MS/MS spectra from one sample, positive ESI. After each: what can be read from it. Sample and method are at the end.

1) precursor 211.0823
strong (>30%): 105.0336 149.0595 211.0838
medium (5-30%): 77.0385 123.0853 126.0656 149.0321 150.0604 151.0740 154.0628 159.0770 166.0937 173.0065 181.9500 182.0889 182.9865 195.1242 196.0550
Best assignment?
Small ions: 126.0656 C5H8N3O+, 77.0385 C6H5+. No formula scored well. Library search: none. Eluted at 1.3 min.

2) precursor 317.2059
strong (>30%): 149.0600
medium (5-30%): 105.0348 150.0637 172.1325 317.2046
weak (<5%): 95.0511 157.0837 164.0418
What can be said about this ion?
Ranked ion formulas (unconfirmed): C15H29N2O5+ (46% of fragment height). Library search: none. Eluted at 1.3 min.

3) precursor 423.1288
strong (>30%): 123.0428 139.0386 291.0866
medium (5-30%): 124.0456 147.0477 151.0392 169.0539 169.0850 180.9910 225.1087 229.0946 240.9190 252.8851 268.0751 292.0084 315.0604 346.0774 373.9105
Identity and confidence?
[M+H]+ of C20H22O10; probably Oc1ccc(C2Oc3cc(OC4OCC(O)C(O)C4O)cc(O)c3CC2O)cc1O or a near isomer. Confidence 0.75. Eluted at 1.4 min.
Ranked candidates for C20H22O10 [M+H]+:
0.20 Oc1ccc(C2Oc3cc(OC4OCC(O)C(O)C4O)cc(O)c3CC2O)cc1O
0.09 OCC1OC(Oc2cc(O)c3c(c2)OC(c2ccc(O)c(O)c2)C(O)C3)C(O)C1O
0.06 OCC1OC(OC2Cc3c(O)cc(O)cc3OC2c2ccc(O)c(O)c2)C(O)C1O
0.04 Oc1cc(OC2OCC(O)C(O)C2O)c2c(c1)OC(c1ccc(O)c(O)c1)C(O)C2
0.61 something else
Peak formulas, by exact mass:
139.0386: C7H7O3+
151.0392: C8H7O3+
169.0850: C9H13O3+
291.0866: C15H15O6+

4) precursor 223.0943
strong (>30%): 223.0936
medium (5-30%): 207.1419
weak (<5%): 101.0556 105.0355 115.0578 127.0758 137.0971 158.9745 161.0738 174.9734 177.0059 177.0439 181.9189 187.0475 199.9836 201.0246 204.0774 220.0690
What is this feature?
Tentative composition C10H16NaO4+. This scan alone may not settle the call. Eluted at 1.4 min.

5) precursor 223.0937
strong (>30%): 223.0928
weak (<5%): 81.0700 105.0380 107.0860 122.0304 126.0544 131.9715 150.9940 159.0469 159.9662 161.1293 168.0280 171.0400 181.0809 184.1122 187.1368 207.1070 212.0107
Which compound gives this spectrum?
Tentative composition C10H16NaO4+. This scan alone may not settle the call. Eluted at 1.5 min.

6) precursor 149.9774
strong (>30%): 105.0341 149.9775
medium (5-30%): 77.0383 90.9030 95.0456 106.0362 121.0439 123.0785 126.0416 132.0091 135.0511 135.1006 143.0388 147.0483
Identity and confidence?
No formula scored well. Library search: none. Eluted at 1.5 min.

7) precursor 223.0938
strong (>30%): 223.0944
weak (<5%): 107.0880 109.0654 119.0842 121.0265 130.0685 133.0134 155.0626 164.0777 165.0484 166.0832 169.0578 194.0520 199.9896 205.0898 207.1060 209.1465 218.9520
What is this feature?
Tentative composition C10H16NaO4+. This scan alone may not settle the call. Eluted at 1.5 min.

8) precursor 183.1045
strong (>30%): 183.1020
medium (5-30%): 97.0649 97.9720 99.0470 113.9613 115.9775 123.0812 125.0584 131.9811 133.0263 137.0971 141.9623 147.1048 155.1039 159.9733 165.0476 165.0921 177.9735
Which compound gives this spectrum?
No formula scored well. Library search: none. Eluted at 1.5 min.

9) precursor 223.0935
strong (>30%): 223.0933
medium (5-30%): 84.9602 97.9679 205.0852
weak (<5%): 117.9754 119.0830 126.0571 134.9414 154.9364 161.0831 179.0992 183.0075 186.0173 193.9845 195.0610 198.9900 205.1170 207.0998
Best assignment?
Tentative composition C10H16NaO4+. This scan alone may not settle the call. Eluted at 1.5 min.

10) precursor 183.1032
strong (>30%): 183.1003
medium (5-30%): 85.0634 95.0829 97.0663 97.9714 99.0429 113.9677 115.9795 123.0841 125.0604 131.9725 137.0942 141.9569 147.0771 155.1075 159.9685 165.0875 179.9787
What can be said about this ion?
Losses from the precursor: CO to 155.1075. Small ions: 125.0604 C7H9O2+. No formula scored well. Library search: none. Eluted at 1.5 min.

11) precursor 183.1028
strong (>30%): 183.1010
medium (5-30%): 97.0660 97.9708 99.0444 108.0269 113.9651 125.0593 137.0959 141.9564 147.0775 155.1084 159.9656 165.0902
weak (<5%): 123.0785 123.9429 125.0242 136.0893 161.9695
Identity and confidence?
Tentative composition C10H15O3+. Eluted at 1.5 min.

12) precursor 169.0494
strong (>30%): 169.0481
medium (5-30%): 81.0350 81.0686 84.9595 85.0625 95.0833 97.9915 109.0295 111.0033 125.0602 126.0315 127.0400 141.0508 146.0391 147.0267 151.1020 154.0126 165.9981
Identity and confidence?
Ion C8H9O4+, likely [M+H]+ of C8H8O4; structure open. Eluted at 1.6 min.

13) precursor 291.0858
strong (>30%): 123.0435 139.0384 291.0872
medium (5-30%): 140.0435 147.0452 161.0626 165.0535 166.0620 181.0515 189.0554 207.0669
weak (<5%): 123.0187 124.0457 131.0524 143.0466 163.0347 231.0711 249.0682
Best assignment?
Tentatively epicatechin, Oc1cc(O)c2c(c1)OC(c1ccc(O)c(O)c1)C(O)C2 or a related isomer (C15H14O6, [M+H]+). This scan alone may not settle the call. Confidence 0.52. Eluted at 1.6 min.
Ranked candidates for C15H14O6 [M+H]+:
0.32 epicatechin, Oc1cc(O)c2c(c1)OC(c1ccc(O)c(O)c1)C(O)C2
0.09 2-(2,3-dihydroxyphenyl)-3,4-dihydro-2H-chromene-3,5,7-triol, Oc1cc(O)c2c(c1)OC(c1cccc(O)c1O)C(O)C2
0.05 3`,4,4`,5,7-Pentahydroxyflavan, Oc1cc(O)c2c(c1)OC(c1ccc(O)c(O)c1)CC2O
0.54 something else
Peak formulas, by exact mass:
123.0435: C7H7O2+
139.0384: C7H7O3+
165.0535: C9H9O3+
189.0554: C11H9O3+
291.0872: C15H15O6+ (precursor)

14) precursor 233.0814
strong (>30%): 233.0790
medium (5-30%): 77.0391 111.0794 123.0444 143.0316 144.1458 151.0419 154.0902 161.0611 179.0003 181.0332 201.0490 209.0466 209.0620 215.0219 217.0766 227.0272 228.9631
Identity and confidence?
Tentative composition C13H13O4+. This scan alone may not settle the call. Eluted at 1.6 min.

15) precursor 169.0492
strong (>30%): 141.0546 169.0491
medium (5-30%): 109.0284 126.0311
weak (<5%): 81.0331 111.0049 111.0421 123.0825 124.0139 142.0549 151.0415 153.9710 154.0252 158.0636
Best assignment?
Tentatively 2,6-Dimethoxyquinone, COC1=CC(=O)C=C(OC)C1=O (C8H8O4, [M+H]+). Class: Organooxygen compounds. This scan alone may not settle the call. Confidence 0.68. Eluted at 1.7 min.
Ranked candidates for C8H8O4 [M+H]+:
0.68 2,6-Dimethoxyquinone, COC1=CC(=O)C=C(OC)C1=O
0.07 2,5-Dimethoxy-1,4-benzoquinone, COC1=CC(=O)C(OC)=CC1=O
0.03 3,5-dimethoxycyclohexa-3,5-diene-1,2-dione, COC1=CC(=O)C(=O)C(OC)=C1
0.03 4,5-dimethoxycyclohexa-3,5-diene-1,2-dione, COC1=CC(=O)C(=O)C=C1OC
0.19 something else
Peak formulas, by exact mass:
109.0284: C6H5O2+ (loss of C2H4O2)
126.0311: C6H6O3+•
141.0546: C7H9O3+ (loss of CO)
169.0491: C8H9O4+ (precursor)

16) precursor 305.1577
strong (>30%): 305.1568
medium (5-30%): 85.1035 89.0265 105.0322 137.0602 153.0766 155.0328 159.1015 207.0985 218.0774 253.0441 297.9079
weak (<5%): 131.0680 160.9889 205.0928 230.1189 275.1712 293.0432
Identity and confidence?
Composition C12H26NaO7+; not identified further. This ion alone may not settle the call. Eluted at 1.7 min.

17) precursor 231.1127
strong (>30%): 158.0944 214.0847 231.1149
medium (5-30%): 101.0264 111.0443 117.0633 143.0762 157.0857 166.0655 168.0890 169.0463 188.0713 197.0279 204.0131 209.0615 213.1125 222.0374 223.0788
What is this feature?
Composition C13H15N2O2+; not identified further. Some main peaks are unassigned, so the spectrum may be mixed. Eluted at 1.8 min.

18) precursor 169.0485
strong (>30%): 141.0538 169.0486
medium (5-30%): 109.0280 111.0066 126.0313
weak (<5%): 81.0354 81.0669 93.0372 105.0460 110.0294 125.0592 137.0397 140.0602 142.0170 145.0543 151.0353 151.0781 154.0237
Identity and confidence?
Tentatively 2,6-Dimethoxyquinone, COC1=CC(=O)C=C(OC)C1=O (C8H8O4, [M+H]+). Class: Organooxygen compounds. This scan alone may not settle the call. Confidence 0.65. Eluted at 1.8 min.
Ranked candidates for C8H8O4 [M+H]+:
0.65 2,6-Dimethoxyquinone, COC1=CC(=O)C=C(OC)C1=O
0.07 2,5-Dimethoxy-1,4-benzoquinone, COC1=CC(=O)C(OC)=CC1=O
0.03 3,5-dimethoxycyclohexa-3,5-diene-1,2-dione, COC1=CC(=O)C(=O)C(OC)=C1
0.03 4,5-dimethoxycyclohexa-3,5-diene-1,2-dione, COC1=CC(=O)C(=O)C=C1OC
0.22 something else
Peak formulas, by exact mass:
109.0280: C6H5O2+ (loss of C2H4O2)
111.0066: C5H3O3+ (loss of C3H6O)
125.0592: C7H9O2+ (loss of CO2)
126.0313: C6H6O3+•
141.0538: C7H9O3+ (loss of CO)
169.0486: C8H9O4+ (precursor)

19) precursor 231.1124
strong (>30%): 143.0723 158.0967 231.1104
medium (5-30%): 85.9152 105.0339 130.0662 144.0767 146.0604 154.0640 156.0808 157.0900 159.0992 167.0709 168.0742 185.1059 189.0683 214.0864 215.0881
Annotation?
Losses from the precursor: NH3 to 214.0864, CH2O2 to 185.1059, C2H5NO2 to 156.0808. Ranked ion formulas (unconfirmed): C13H15N2O2+ (48% of fragment height). If right, neutral C13H14N2O2, [M+H]+. Under C13H15N2O2+: assigned ions: 214.0864 C13H12NO2+, 158.0967 C11H12N+, 156.0808 C11H10N+, 154.0640 C11H8N+, 146.0604 C9H8NO+, 105.0339 C7H5O+. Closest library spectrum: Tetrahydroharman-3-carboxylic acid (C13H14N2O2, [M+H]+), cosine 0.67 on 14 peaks; too weak to name it. Eluted at 1.8 min.

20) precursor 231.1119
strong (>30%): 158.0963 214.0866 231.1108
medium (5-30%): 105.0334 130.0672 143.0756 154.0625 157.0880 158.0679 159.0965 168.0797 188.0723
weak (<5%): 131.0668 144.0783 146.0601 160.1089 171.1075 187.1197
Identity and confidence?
Ranked ion formulas (unconfirmed): C13H15N2O2+ (45% of fragment height). If right, neutral C13H14N2O2, [M+H]+. Under C13H15N2O2+: fragment formulas: 214.0866 C13H12NO2+, 168.0797 C12H10N+, 158.0963 C11H12N+, 146.0601 C9H8NO+, 105.0334 C7H5O+. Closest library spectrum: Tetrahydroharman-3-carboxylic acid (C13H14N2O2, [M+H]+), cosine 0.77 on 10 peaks; too weak to name it. Eluted at 1.8 min.

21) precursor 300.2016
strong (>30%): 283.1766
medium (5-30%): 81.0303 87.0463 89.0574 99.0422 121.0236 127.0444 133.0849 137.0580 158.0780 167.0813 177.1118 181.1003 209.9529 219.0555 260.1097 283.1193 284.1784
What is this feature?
Tentative composition C12H30NO7+. This scan alone may not settle the call. Eluted at 1.8 min.

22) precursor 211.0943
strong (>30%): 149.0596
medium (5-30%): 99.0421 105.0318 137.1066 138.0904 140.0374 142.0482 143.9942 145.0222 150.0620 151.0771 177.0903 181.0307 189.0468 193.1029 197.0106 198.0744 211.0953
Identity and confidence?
Tentative composition C9H16NaO4+. This scan alone may not settle the call. Eluted at 1.8 min.

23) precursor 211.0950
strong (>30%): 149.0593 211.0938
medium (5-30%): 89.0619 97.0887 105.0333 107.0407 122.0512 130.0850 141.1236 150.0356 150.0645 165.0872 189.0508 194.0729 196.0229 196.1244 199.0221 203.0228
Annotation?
[M+H]+ of C11H14O4, probably 2-(2-Hydroxyethoxy)ethyl benzoate, O=C(OCCOCCO)c1ccccc1. Class: Benzene and substituted derivatives. This scan alone may not settle the call. Confidence 0.75. Eluted at 1.8 min.
Ranked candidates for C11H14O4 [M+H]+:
0.75 2-(2-Hydroxyethoxy)ethyl benzoate, O=C(OCCOCCO)c1ccccc1
0.25 something else
Peak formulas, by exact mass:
105.0333: C7H5O+ benzoyl
149.0593: C9H9O2+ (piece *CCOC(=O)c1ccccc1)
211.0938: C11H15O4+ (precursor)

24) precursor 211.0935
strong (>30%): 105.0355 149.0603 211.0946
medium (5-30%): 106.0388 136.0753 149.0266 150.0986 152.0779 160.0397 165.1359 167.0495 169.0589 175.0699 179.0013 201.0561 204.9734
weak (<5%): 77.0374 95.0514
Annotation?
Tentative composition C9H16NaO4+. This scan alone may not settle the call. Eluted at 1.9 min.

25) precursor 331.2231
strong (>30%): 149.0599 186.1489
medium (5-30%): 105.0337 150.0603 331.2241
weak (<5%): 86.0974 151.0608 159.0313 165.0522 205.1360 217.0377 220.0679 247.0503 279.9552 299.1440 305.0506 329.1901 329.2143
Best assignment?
Tentative composition C16H31N2O5+. This spectrum alone may not be enough to confirm it. Confidence 0.70. Eluted at 1.9 min.
Peak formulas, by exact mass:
105.0337: C7H5O+
149.0599: C9H9O2+
186.1489: C10H20NO2+
331.2241: C16H31N2O5+ (precursor)

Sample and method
Species: Homo sapiens
MS platform: maXis
Preparation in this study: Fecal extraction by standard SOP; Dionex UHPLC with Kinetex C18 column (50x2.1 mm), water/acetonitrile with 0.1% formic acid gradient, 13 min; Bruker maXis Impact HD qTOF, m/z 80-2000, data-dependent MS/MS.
Sample: material: feces
Title: Danone fermentation study
Tags: fecal, fermentation, fermented foods
